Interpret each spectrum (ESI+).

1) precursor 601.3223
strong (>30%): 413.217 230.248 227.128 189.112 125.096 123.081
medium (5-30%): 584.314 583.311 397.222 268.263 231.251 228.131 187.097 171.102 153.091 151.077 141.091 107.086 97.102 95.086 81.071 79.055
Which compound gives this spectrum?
Ion C30H49O12+, likely [M+H]+ of C30H48O12; structure open. RT 4.8 min.
Annotated peaks: m/z 583.311 C30H47O11+ loss of H2O | m/z 413.217 C21H33O8+ | m/z 397.222 C21H33O7+ | m/z 227.128 C12H19O4+ | m/z 189.112 C9H17O4+ | m/z 187.097 C9H15O4+ | m/z 171.102 C9H15O3+ | m/z 153.091 C9H13O2+ | m/z 141.091 C8H13O2+ | m/z 107.086 C8H11+ | m/z 97.102 C7H13+ | m/z 95.086 C7H11+ | m/z 81.071 C6H9+ | m/z 79.055 C6H7+

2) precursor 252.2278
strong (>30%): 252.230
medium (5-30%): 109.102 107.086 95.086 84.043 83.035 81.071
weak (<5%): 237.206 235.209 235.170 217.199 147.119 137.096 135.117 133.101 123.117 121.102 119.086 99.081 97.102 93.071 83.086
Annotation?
Unknown. RT 4.8 min.

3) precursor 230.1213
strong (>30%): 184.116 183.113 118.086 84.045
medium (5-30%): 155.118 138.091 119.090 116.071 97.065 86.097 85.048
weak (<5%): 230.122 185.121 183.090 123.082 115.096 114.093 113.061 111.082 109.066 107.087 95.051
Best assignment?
[M+H]+ of C10H16N2O4; a weak lead is Pyroglutamylvaline, CC(C)C(NC(=O)C1CCC(=O)N1)C(=O)O or something close to it. Class: Carboxylic acids and derivatives. The selected precursor is its M+1 isotope peak. RT 1.0 min.

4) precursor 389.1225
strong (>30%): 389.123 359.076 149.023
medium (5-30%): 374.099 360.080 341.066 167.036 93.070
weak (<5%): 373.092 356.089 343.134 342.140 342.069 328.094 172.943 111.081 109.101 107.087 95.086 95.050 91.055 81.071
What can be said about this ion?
[M+H]+ of C20H20O8; a weak lead is 5-Demethylnobiletin, COc1ccc(-c2cc(=O)c3c(O)c(OC)c(OC)c(OC)c3o2)cc1OC or something close to it. RT 4.9 min.
Annotated peaks: m/z 389.123 C20H21O8+ (precursor) | m/z 374.099 C19H18O8+• | m/z 373.092 C19H17O8+ loss of CH4 | m/z 359.076 C18H15O8+ loss of C2H6 | m/z 341.066 C18H13O7+ loss of C2H8O | m/z 149.023 C8H5O3+ | m/z 111.081 C7H11O+ | m/z 109.101 C8H13+ | m/z 95.086 C7H11+ | m/z 95.050 C6H7O+ | m/z 93.070 C7H9+ | m/z 91.055 C7H7+ | m/z 81.071 C6H9+

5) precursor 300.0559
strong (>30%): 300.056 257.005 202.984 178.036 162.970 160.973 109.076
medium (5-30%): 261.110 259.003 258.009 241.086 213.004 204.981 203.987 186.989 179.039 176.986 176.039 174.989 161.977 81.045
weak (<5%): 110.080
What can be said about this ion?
Low-mass fragments fit 81.045 C4H5N2+. RT 3.7 min.

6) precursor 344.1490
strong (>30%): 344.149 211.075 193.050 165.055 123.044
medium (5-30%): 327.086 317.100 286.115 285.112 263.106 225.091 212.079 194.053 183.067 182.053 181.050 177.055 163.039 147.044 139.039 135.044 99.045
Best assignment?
Likely calcium adduct ion: CaC13H26N3O5+. RT 1.7 min.

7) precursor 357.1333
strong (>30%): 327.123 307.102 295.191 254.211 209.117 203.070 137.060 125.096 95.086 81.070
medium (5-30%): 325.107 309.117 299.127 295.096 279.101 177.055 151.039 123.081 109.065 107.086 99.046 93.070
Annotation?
Best ion formula, uncertain: C20H21O6+. This scan alone may not settle the call. RT 3.5 min.
Annotated peaks: m/z 327.123 C19H19O5+ loss of CH2O | m/z 325.107 C19H17O5+ loss of CH4O | m/z 299.127 C18H19O4+ loss of C2H2O2 | m/z 295.096 C18H15O4+ loss of C2H6O2 | m/z 209.117 C12H17O3+ | m/z 203.070 C12H11O3+ | m/z 177.055 C10H9O3+ | m/z 151.039 C8H7O3+ | m/z 137.060 C8H9O2+ | m/z 109.065 C7H9O+ | m/z 107.086 C8H11+ | m/z 95.086 C7H11+ | m/z 93.070 C7H9+ | m/z 81.070 C6H9+

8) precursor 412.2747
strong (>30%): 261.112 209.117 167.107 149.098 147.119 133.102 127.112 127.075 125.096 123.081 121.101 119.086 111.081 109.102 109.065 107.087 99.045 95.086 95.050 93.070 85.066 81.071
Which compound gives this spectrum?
Low-mass fragments fit 133.102 C10H13+, 127.112 C8H15O+, 127.075 C7H11O2+, 121.101 C9H13+, 119.086 C9H11+, 111.081 C7H11O+, 109.102 C8H13+, 109.065 C7H9O+, 99.045 C5H7O2+, 95.086 C7H11+, 95.050 C6H7O+, 93.070 C7H9+, 81.071 C6H9+. RT 4.0 min.

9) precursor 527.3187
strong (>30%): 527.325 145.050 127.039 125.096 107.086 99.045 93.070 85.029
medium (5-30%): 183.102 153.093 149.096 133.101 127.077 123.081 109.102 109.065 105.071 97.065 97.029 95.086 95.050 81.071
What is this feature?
Low-mass fragments fit 133.101 C10H13+, 127.039 C6H7O3+, 109.102 C8H13+, 109.065 C7H9O+, 107.086 C8H11+, 99.045 C5H7O2+, 97.065 C6H9O+, 97.029 C5H5O2+, 95.086 C7H11+, 95.050 C6H7O+, 93.070 C7H9+, 85.029 C4H5O2+, 81.071 C6H9+. RT 4.4 min.

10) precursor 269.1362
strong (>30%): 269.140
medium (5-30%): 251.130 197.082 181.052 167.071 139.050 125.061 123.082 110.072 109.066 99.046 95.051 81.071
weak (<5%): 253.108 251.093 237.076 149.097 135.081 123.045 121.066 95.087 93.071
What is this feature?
Low-mass fragments fit 110.072 C5H8N3+. Often a marker: 110.072 (histidine immonium); isomers are possible. RT 1.4 min.

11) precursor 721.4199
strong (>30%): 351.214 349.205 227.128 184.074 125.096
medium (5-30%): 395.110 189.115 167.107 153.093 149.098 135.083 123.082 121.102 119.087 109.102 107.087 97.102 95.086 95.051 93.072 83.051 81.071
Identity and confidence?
Low-mass fragments fit 121.102 C9H13+, 109.102 C8H13+, 97.102 C7H13+, 95.086 C7H11+, 81.071 C6H9+. RT 4.7 min.

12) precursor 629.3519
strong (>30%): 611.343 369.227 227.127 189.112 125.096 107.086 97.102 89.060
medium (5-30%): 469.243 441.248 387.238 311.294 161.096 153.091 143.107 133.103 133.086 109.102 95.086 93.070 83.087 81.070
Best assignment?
Precursor loses H2O to 611.343. Tentative formulas, best first: C32H53O12+, score 0.60; C30H54NaO12+, score 0.09. The first would be C32H52O12 as [M+H]+. Under C32H53O12+: fragments: 611.343 C32H51O11+, 469.243 C24H37O9+, 441.248 C23H37O8+, 387.238 C20H35O7+, 369.227 C20H33O6+, 311.294 C20H39O2+, 227.127 C12H19O4+, 189.112 C9H17O4+, 161.096 C11H13O+, 153.091 C9H13O2+, 143.107 C8H15O2+, 133.086 C6H13O3+, 109.102 C8H13+, 107.086 C8H11+, 97.102 C7H13+, 95.086 C7H11+, 93.070 C7H9+, 89.060 C4H9O2+, 81.070 C6H9+. RT 4.9 min.

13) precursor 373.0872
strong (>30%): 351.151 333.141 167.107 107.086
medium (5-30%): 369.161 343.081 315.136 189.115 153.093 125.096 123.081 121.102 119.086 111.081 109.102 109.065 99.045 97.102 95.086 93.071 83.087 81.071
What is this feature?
Low-mass fragments fit 121.102 C9H13+, 119.086 C9H11+, 111.081 C7H11O+, 109.102 C8H13+, 109.065 C7H9O+, 107.086 C8H11+, 99.045 C5H7O2+, 97.102 C7H13+, 95.086 C7H11+, 93.071 C7H9+. RT 4.4 min.

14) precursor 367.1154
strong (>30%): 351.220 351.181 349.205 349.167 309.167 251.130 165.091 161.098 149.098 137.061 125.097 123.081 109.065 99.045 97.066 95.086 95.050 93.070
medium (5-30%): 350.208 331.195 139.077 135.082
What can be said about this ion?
The ion is C19H20NaO6+. This ion alone may not settle the call. RT 2.4 min.

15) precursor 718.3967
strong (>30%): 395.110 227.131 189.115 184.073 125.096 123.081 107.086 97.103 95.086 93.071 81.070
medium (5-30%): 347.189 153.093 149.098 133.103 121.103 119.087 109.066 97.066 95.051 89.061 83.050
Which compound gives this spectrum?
Low-mass fragments fit 107.086 C8H11+, 95.086 C7H11+, 83.050 C5H7O+, 81.070 C6H9+. RT 4.7 min.

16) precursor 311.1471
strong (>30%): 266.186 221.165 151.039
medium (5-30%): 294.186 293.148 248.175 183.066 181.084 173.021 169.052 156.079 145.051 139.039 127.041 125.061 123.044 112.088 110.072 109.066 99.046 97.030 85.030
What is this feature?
Low-mass fragments fit 145.051 C7H5N4+, 123.044 C7H7O2+, 110.072 C5H8N3+. Often a marker: 110.072 (histidine immonium); isomers are possible. RT 1.6 min.

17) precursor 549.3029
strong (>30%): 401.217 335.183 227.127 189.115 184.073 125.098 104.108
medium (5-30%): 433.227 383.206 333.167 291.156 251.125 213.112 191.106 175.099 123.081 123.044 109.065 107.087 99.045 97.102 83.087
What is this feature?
Low-mass fragments fit 109.065 C7H9O+, 104.108 C5H14NO+, 99.045 C5H7O2+, 97.102 C7H13+. Often a marker: 104.108 (choline); isomers are possible. RT 4.1 min.

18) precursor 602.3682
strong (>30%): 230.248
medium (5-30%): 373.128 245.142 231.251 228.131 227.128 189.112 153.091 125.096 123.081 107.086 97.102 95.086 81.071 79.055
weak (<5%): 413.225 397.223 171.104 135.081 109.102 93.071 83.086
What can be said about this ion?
Tentative formulas, best first: C34H52NO8+, score 0.59. Under C34H52NO8+: peaks explained: 397.223 C21H33O7+, 373.128 C20H21O7+, 230.248 C14H32NO+, 227.128 C12H19O4+, 189.112 C9H17O4+, 153.091 C9H13O2+, 109.102 C8H13+, 107.086 C8H11+, 97.102 C7H13+, 95.086 C7H11+, 93.071 C7H9+, 83.086 C6H11+, 81.071 C6H9+, 79.055 C6H7+. RT 4.8 min.

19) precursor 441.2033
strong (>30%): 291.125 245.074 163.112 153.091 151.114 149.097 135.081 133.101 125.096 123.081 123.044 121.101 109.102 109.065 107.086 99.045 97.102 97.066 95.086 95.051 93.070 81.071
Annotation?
Low-mass fragments fit 149.097 C10H13O+, 135.081 C9H11O+, 133.101 C10H13+, 123.044 C7H7O2+, 121.101 C9H13+, 109.102 C8H13+, 109.065 C7H9O+, 107.086 C8H11+, 99.045 C5H7O2+, 97.102 C7H13+, 95.086 C7H11+, 93.070 C7H9+. RT 3.9 min.

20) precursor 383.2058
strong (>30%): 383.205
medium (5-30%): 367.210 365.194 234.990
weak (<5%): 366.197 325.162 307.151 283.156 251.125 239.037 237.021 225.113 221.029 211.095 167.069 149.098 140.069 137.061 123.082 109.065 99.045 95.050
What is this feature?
Low-mass fragments fit 109.065 C7H9O+, 99.045 C5H7O2+, 95.050 C6H7O+. RT 2.2 min.

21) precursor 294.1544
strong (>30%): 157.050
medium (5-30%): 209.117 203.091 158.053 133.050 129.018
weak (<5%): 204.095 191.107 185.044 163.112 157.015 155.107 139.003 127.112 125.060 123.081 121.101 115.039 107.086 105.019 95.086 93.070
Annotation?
[M+NH4]+ of C12H20O7, probably Triethyl citrate, CCOC(=O)CC(O)(CC(=O)OCC)C(=O)OCC. Class: Carboxylic acids and derivatives. RT 3.5 min.
Annotated peaks: m/z 203.091 C9H15O5+ loss of C3H9NO2 | m/z 157.050 C7H9O4+ | m/z 133.050 C5H9O4+ | m/z 129.018 C5H5O4+
Ranked candidates for C12H20O7 [M+NH4]+: 86% Triethyl citrate, CCOC(=O)CC(O)(CC(=O)OCC)C(=O)OCC | 14% something else

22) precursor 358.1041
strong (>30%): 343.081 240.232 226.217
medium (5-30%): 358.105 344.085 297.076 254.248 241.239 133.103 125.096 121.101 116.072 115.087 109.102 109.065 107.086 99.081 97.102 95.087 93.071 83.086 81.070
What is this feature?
Low-mass fragments fit 121.101 C9H13+, 115.087 C5H11N2O+, 109.102 C8H13+, 109.065 C7H9O+, 107.086 C8H11+, 99.081 C6H11O+, 97.102 C7H13+, 93.071 C7H9+, 83.086 C6H11+, 81.070 C6H9+. RT 4.7 min.

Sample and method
Study organism: Homo sapiens
Instrument: Q Exactive
Preparation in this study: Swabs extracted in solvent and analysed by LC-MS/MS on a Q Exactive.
Material: car surface swab
Area: button
Project: MS Group 3 through 3
